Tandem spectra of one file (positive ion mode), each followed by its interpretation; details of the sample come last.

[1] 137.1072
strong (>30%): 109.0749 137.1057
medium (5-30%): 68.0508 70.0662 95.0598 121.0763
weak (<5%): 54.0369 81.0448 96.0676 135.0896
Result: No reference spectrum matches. Formula: undetermined. Losses from the precursor: C3H6 to 95.0598. Small ions: 121.0763 C7H9N2+, 81.0448 C4H5N2+, 70.0662 C4H8N+, 68.0508 C4H6N+. RT = 110 s

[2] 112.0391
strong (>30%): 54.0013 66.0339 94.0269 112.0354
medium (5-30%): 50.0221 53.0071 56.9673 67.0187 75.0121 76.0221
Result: Ion formula probably C5H6NO2+. Possibly formed in the source. RT = 107 s

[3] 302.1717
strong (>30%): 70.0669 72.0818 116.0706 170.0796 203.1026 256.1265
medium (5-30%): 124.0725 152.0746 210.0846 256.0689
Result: Tentatively Ser-Pro-Val, CC(C)C(NC(=O)C1CCCN1C(=O)C(N)CO)C(=O)O or a related isomer (C13H23N3O5, [M+H]+). A better scan would help confirm this. RT = 102 s.
Structure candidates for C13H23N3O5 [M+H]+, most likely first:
Ser-Pro-Val, CC(C)C(NC(=O)C1CCCN1C(=O)C(N)CO)C(=O)O 0.53
not listed 0.47
Peak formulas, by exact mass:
72.0818 C4H10N+
116.0706 C5H10NO2+
203.1026 C8H15N2O4+

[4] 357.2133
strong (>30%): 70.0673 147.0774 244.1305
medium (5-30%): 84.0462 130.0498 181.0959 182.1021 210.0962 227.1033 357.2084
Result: Tentatively Ile-Pro-Gln, CCC(C)C(N)C(=O)N1CCCC1C(=O)NC(CCC(N)=O)C(=O)O or a related isomer (C16H28N4O5, [M+H]+). RT = 105 s.
Structure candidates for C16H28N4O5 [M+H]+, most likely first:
Leu-Pro-Gln, CC(C)CC(N)C(=O)N1CCCC1C(=O)NC(CCC(N)=O)C(=O)O 0.24
Ile-Pro-Gln, CCC(C)C(N)C(=O)N1CCCC1C(=O)NC(CCC(N)=O)C(=O)O 0.15
not listed 0.61
Peak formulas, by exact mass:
130.0498 C5H8NO3+
147.0774 C5H11N2O3+
182.1021 C6H16NO5+
227.1033 C10H15N2O4+
244.1305 C10H18N3O4+

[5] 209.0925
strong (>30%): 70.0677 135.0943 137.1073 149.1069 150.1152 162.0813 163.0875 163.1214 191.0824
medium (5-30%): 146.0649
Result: Ion formula probably C10H13N2O3+. The call may need more than this one scan. RT = 103 s

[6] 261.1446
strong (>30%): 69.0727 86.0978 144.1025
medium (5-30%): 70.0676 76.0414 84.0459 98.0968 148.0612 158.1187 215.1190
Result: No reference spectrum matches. Formula: undetermined. Small ions: 158.1187 C8H16NO2+, 98.0968 C6H12N+. RT = 108 s

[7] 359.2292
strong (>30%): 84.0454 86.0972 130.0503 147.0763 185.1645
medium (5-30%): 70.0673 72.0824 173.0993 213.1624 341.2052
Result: C16H31N4O5+; most likely C16H30N4O5 as [M+H]+. No structure assigned. Likely class: Polypeptides. RT = 106 s.
Structure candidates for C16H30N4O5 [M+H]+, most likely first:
Val-Leu-Gln, CC(C)CC(NC(=O)C(N)C(C)C)C(=O)NC(CCC(N)=O)C(=O)O 0.21
Val-Ile-Gln, CCC(C)C(NC(=O)C(N)C(C)C)C(=O)NC(CCC(N)=O)C(=O)O 0.12
not listed 0.67
Peak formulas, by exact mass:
84.0454 C4H6NO+
86.0972 C5H12N+
130.0503 C5H8NO3+
147.0763 C5H11N2O3+
185.1645 C10H21N2O+

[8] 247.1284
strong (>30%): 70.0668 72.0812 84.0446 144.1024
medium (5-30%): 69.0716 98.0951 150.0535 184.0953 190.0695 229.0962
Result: C10H19N2O5+; most likely C10H18N2O5 as [M+H]+. No structure assigned. A better scan would help confirm this. RT = 109 s.
Structure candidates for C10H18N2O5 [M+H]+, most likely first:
gamma-glutamylvaline, CC(C)C(NC(=O)CCC(N)C(=O)O)C(=O)O 0.29
not listed 0.71
Peak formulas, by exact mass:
72.0812 C4H10N+
84.0446 C4H6NO+
144.1024 C7H14NO2+
229.0962 C10H15NO5+•

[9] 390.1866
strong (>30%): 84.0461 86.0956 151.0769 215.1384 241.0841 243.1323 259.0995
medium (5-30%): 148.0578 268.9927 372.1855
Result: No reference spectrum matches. Formula: undetermined. Small ions: 151.0769 C9H11O2+, 86.0956 C5H12N+. RT = 106 s

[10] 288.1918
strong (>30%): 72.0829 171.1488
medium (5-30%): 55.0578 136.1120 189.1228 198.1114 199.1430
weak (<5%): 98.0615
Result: Ion formula C13H26N3O4+; adduct and structure open. A better scan would help confirm this. Some main peaks are unassigned, so the spectrum may be mixed. RT = 108 s

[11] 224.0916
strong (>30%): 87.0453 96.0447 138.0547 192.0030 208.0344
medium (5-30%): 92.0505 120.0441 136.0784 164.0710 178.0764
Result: C11H14NO4+; most likely C11H13NO4 as [M+H]+. No structure assigned. RT = 109 s.
Peak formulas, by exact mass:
87.0453 C4H7O2+
92.0505 C6H6N+
96.0447 C5H6NO+
120.0441 C7H6NO+
138.0547 C7H8NO2+
164.0710 C9H10NO2+

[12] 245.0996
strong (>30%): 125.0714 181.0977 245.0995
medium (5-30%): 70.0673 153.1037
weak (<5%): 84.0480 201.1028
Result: Ion formula probably C9H18NaO6+. Another ion of the same compound would help confirm this. Some main peaks are unassigned, so the spectrum may be mixed. RT = 104 s

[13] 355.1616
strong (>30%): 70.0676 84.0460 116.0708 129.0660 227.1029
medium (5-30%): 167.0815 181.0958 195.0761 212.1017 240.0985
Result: C15H23N4O6+; most likely C15H22N4O6 as [M+H]+. No structure assigned. Likely class: Polypeptides. RT = 107 s.
Structure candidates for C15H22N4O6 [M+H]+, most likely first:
NC(=O)CCC(NC(=O)C1CCC(=O)N1)C(=O)N1CCCC1C(=O)O (in silico) 0.22
not listed 0.78
Peak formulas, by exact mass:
116.0708 C5H10NO2+
129.0660 C5H9N2O2+
167.0815 C8H11N2O2+
195.0761 C9H11N2O3+
227.1029 C10H15N2O4+
240.0985 C10H14N3O4+

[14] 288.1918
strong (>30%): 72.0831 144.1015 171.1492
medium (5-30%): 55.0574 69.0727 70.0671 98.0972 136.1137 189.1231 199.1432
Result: Ion formula probably C13H26N3O4+. RT = 109 s.
Structure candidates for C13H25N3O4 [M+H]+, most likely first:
Val-Val-Ala, CC(NC(=O)C(NC(=O)C(N)C(C)C)C(C)C)C(=O)O 0.13
Val-Ala-Val, CC(NC(=O)C(N)C(C)C)C(=O)NC(C(=O)O)C(C)C 0.08
not listed 0.79
Peak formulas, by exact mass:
98.0972 C6H12N+
144.1015 C7H14NO2+
171.1492 C9H19N2O+
189.1231 C8H17N2O3+
199.1432 C10H19N2O2+

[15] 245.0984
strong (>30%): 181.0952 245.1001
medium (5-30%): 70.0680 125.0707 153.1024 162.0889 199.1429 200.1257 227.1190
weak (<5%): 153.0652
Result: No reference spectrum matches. Formula: undetermined. RT = 101 s

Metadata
Source given for the study: vinegar
Instrument: Agilent 5977B,  TripleTOF5600
Material: commercial vinegar
Title: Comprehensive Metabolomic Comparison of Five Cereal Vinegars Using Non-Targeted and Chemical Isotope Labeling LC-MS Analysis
Keywords: GC-MS, LC-MS
MassIVE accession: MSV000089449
